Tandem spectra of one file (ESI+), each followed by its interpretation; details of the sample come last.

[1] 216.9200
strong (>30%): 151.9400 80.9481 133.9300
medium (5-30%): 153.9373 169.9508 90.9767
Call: Reads as inorganic or metal-containing ion. Observed at 500 s.

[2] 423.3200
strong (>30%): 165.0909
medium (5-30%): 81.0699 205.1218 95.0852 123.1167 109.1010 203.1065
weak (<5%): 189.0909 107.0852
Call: By mass alone: 123.1167 C9H15+, 109.1010 C8H13+, 95.0852 C7H11+, 81.0699 C6H9+. Tentative formulas, best first: C24H43N2O4+ (100% of fragment height). Observed at 559 s.

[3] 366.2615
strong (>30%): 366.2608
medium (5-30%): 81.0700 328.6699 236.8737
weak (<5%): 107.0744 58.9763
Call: The ion is C19H37NNaO4+. Another ion of the same compound would help confirm this. Observed at 408 s.

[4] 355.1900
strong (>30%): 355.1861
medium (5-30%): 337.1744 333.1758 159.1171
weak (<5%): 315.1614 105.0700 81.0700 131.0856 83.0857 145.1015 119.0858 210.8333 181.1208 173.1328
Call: By mass alone: 173.1328 C13H17+, 159.1171 C12H15+, 145.1015 C11H13+, 131.0856 C10H11+, 119.0858 C9H11+, 105.0700 C8H9+, 83.0857 C6H11+, 81.0700 C6H9+. Observed at 361 s.

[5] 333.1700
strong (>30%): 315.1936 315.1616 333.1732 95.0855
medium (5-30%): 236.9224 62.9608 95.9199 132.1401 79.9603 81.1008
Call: Tentative composition C19H25O5+. The call may need more than this one scan. Observed at 360 s.

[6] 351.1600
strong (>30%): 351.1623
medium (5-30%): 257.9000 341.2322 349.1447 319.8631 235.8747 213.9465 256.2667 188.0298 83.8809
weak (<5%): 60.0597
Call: Tentative composition C23H19N4+. A better scan would help confirm this. Observed at 405 s.

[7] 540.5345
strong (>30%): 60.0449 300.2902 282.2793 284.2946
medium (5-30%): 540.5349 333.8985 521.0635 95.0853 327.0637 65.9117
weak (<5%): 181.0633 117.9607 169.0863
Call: Tentative composition C34H70NO3+. Observed at 486 s.
Peak assignments: 540.5349 C34H70NO3+ (precursor) | 300.2902 C18H38NO2+ | 284.2946 C18H38NO+ | 282.2793 C18H36NO+ | 95.0853 C7H11+ | 60.0449 C2H6NO+

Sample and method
Organism or sample type: Homo sapiens
Acquired on: Q Exactive
Preparation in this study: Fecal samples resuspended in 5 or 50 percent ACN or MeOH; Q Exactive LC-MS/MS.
Sample metadata: extract: 5% acetonitrile; material: feces
Data set: Fecal characterization test dataset
MassIVE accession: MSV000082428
